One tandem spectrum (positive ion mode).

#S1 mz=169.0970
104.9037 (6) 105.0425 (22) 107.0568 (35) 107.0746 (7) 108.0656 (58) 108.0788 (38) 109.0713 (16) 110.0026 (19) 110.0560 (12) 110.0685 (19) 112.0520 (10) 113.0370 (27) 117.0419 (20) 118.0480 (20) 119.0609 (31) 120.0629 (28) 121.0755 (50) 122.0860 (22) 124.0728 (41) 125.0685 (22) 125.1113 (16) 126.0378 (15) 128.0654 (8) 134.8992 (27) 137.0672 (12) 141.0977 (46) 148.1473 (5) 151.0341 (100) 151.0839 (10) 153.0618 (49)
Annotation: Ion C8H13N2O2+, likely [M+H]+ of C8H12N2O2; structure open. Some main peaks are unassigned, so the spectrum may be mixed. Eluted at 2.1 min.

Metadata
Species named by the depositors: Environmental
Mass spectrometer: Agilent 6545 LC/Q-TOF
Study design: Ex vivo communities derived from human microbiome samples were incubated with a range of drugs to study microbial drug metabolism. Runs cover drug incubations in several donor communities and in GAM medium with each drug.
This injection: medium: GAM medium; treatment: Prednisolone
Project: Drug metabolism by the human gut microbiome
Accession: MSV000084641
